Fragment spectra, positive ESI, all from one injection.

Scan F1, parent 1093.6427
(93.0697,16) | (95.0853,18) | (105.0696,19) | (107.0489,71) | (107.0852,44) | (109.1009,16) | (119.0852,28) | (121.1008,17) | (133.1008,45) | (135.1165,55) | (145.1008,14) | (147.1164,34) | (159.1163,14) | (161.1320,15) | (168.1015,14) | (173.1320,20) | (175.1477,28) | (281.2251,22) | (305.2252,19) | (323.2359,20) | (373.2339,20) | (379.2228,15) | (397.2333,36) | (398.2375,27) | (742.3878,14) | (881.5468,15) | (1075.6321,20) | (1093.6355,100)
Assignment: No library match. No formula scored well. Neutral losses: H2O to 1075.6321. By mass alone: 173.1320 C13H17+, 135.1165 C10H15+, 119.0852 C9H11+, 107.0852 C8H11+, 107.0489 C7H7O+. It comes off at 492 s.

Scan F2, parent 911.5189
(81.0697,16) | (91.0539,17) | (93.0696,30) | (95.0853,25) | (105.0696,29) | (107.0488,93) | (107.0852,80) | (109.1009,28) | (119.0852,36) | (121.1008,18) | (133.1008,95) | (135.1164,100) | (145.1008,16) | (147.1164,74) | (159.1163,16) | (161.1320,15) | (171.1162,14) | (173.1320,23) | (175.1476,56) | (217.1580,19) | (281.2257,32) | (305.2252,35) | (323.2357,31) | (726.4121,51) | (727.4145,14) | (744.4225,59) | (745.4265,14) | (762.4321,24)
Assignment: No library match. No formula scored well. By mass alone: 135.1164 C10H15+, 119.0852 C9H11+, 107.0852 C8H11+, 107.0488 C7H7O+, 93.0696 C7H9+. It comes off at 493 s.

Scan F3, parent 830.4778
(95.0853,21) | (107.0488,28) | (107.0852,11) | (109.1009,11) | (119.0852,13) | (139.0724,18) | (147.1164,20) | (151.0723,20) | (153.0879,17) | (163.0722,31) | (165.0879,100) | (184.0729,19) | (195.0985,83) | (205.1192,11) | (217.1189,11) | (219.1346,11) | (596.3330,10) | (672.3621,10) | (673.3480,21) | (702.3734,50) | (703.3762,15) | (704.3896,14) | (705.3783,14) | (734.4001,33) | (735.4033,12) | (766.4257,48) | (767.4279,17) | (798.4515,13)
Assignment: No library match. No formula scored well. Neutral losses: CH4O to 798.4515. By mass alone: 119.0852 C9H11+, 109.1009 C8H13+, 107.0852 C8H11+, 107.0488 C7H7O+, 95.0853 C7H11+. It comes off at 495 s.

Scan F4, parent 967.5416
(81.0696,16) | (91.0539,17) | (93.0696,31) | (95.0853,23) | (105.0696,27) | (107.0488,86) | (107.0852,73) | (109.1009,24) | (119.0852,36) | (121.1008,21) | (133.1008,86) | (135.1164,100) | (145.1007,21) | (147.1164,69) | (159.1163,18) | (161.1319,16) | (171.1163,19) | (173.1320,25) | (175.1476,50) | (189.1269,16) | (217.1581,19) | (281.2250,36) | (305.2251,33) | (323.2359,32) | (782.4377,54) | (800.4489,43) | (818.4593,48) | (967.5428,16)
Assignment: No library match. No formula scored well. By mass alone: 135.1164 C10H15+, 119.0852 C9H11+, 107.0852 C8H11+, 107.0488 C7H7O+, 93.0696 C7H9+. It comes off at 498 s.

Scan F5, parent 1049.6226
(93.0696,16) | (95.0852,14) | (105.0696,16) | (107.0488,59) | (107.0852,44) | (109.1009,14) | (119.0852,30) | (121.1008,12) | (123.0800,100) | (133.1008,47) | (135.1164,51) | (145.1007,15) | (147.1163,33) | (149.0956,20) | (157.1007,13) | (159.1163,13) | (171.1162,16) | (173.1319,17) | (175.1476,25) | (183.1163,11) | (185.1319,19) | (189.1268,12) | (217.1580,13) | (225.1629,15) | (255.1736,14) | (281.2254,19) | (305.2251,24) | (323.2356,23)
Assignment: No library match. No formula scored well. By mass alone: 135.1164 C10H15+, 123.0800 C8H11O+, 119.0852 C9H11+, 107.0852 C8H11+, 107.0488 C7H7O+. It comes off at 490 s.

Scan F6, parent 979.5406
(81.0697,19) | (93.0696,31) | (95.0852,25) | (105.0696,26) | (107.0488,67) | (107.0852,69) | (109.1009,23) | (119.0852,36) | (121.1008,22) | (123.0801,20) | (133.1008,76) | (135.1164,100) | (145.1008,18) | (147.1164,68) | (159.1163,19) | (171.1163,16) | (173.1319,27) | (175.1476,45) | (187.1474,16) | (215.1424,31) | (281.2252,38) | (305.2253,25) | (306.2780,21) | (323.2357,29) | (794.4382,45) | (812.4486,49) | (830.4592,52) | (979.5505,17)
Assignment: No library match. No formula scored well. By mass alone: 135.1164 C10H15+, 119.0852 C9H11+, 107.0852 C8H11+, 107.0488 C7H7O+, 93.0696 C7H9+. It comes off at 500 s.

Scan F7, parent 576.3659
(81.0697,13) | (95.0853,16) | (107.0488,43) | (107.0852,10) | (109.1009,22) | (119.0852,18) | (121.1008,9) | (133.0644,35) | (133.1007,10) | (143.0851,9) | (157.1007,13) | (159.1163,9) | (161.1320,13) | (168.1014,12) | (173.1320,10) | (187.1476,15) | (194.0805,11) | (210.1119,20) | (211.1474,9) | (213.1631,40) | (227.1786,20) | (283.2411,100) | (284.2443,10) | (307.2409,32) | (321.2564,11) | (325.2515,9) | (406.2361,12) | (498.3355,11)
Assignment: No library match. Formula candidates: C36H50NO5+ (100% of fragment height). By mass alone: 161.1320 C12H17+, 119.0852 C9H11+, 109.1009 C8H13+, 107.0488 C7H7O+, 95.0853 C7H11+. It comes off at 493 s.

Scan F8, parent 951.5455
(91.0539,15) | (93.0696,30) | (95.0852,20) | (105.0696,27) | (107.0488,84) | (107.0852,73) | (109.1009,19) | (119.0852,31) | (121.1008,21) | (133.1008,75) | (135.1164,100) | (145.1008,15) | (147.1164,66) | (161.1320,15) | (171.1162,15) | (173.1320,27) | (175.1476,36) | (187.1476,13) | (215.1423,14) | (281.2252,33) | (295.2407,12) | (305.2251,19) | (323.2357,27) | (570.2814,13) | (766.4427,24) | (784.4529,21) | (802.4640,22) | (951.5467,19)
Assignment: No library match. No formula scored well. By mass alone: 135.1164 C10H15+, 119.0852 C9H11+, 107.0852 C8H11+, 107.0488 C7H7O+, 93.0696 C7H9+. It comes off at 499 s.

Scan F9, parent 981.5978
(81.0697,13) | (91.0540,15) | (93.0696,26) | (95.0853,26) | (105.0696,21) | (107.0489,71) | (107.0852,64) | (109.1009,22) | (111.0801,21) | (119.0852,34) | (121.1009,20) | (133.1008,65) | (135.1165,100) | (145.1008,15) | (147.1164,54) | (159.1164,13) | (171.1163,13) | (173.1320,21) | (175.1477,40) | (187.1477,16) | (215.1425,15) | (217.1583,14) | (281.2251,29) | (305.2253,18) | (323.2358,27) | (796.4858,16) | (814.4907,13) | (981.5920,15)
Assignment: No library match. No formula scored well. By mass alone: 135.1165 C10H15+, 119.0852 C9H11+, 107.0852 C8H11+, 107.0489 C7H7O+, 95.0853 C7H11+. It comes off at 499 s.

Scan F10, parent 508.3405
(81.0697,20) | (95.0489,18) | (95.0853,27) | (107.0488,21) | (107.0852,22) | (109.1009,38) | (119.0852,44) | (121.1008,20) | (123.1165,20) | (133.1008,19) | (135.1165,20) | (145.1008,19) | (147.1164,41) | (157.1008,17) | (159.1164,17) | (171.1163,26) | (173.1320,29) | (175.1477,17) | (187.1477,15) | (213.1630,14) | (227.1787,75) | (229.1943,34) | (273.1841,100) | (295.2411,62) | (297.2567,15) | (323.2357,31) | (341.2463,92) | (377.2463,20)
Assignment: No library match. Formula candidates: C32H46NO4+ (100% of fragment height). By mass alone: 173.1320 C13H17+, 171.1163 C13H15+, 119.0852 C9H11+, 109.1009 C8H13+, 95.0853 C7H11+. It comes off at 499 s.

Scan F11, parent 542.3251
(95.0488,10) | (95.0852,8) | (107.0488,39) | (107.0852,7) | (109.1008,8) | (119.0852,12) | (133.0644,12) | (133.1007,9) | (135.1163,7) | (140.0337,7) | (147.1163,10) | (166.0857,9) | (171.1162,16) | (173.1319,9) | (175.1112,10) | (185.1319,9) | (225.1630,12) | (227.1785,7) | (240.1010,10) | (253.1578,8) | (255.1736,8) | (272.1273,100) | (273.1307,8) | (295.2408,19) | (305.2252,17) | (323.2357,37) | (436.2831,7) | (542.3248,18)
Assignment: Best ion formula, uncertain: C35H44NO4+. (p = 0.81). It comes off at 489 s.

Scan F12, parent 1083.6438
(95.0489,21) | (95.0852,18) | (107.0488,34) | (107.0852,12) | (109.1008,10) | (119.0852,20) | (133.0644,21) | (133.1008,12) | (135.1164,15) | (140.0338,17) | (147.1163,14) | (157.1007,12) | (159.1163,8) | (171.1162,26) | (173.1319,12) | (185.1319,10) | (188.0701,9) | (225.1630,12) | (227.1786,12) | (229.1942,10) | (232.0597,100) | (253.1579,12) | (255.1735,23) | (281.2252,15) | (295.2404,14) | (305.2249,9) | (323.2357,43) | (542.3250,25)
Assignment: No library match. No formula scored well. By mass alone: 171.1162 C13H15+, 119.0852 C9H11+, 107.0488 C7H7O+, 95.0852 C7H11+, 95.0489 C6H7O+. It comes off at 491 s.

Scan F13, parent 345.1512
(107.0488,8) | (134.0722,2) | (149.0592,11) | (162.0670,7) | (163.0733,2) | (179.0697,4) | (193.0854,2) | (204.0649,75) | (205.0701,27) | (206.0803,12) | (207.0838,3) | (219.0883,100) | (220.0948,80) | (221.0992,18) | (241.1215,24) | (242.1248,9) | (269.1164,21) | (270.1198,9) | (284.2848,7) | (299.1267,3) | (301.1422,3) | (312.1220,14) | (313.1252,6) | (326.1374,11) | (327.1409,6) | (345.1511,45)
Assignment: Ion C19H22NO5+, likely [M+H]+ of C19H21NO5; structure open. The selected precursor is its M+1 isotope peak. (p = 0.72). It comes off at 490 s.

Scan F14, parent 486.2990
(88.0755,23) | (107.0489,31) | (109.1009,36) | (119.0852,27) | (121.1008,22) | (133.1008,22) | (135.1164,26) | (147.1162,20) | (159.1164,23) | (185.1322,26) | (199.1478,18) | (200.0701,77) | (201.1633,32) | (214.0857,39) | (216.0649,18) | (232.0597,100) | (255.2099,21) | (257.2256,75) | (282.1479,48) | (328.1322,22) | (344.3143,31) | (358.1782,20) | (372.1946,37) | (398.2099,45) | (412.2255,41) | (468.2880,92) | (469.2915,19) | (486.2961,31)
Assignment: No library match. No formula scored well. Neutral losses: H2O to 468.2880. By mass alone: 159.1164 C12H15+, 135.1164 C10H15+, 119.0852 C9H11+, 109.1009 C8H13+, 107.0489 C7H7O+. It comes off at 499 s.

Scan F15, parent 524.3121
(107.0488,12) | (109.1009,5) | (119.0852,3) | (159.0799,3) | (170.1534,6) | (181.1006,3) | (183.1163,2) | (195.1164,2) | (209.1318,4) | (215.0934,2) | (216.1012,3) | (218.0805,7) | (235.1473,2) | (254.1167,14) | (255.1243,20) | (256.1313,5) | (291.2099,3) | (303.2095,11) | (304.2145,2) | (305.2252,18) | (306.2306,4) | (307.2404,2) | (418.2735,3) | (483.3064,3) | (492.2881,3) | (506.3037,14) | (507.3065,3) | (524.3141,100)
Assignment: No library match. Formula candidates: C27H46N3O5S+ (90% of fragment height). By mass alone: 170.1534 C10H20NO+, 119.0852 C9H11+, 109.1009 C8H13+, 107.0488 C7H7O+. It comes off at 490 s.

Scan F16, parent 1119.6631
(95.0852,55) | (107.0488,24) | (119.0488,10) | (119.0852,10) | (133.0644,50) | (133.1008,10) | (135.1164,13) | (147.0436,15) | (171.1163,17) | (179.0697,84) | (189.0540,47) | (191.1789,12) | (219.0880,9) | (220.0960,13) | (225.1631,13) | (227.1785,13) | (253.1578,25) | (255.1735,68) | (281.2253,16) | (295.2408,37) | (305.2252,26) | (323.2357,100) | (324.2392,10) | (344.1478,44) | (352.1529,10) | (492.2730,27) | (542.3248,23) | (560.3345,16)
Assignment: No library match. No formula scored well. By mass alone: 171.1163 C13H15+, 135.1164 C10H15+, 119.0852 C9H11+, 107.0488 C7H7O+, 95.0852 C7H11+. It comes off at 490 s.

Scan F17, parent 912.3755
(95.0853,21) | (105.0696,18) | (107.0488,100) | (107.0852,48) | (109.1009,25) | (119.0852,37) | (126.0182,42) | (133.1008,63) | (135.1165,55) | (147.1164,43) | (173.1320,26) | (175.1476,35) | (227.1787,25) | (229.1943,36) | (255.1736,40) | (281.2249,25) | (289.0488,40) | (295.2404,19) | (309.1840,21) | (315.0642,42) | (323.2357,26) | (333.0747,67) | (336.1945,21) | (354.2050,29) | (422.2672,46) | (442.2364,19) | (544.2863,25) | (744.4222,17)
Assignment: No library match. No formula scored well. By mass alone: 135.1165 C10H15+, 126.0182 C5H4NO3+, 119.0852 C9H11+, 107.0852 C8H11+, 107.0488 C7H7O+. It comes off at 496 s.

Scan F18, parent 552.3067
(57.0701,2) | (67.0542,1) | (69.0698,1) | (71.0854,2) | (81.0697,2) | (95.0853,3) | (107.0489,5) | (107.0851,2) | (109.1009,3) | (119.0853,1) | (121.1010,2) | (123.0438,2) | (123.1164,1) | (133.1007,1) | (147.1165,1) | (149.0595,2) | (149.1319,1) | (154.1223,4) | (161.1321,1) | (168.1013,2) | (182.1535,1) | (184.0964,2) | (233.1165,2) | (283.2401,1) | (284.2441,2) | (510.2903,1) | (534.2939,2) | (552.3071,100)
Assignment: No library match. No formula scored well. By mass alone: 154.1223 C9H16NO+, 123.0438 C7H7O2+, 109.1009 C8H13+, 107.0489 C7H7O+, 95.0853 C7H11+. It comes off at 494 s.

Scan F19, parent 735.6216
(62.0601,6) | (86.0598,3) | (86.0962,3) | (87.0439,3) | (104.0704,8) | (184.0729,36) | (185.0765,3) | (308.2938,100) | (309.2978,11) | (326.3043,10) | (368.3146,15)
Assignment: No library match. No formula scored well. By mass alone: 104.0704 C4H10NO2+, 62.0601 C2H8NO+. It comes off at 497 s.

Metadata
Organism or sample type: Alternaria
Instrument: Q Exactive
This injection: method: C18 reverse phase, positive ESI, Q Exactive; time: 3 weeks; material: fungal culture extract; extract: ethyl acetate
Study: Chemical and Genetic Fungal Diversity
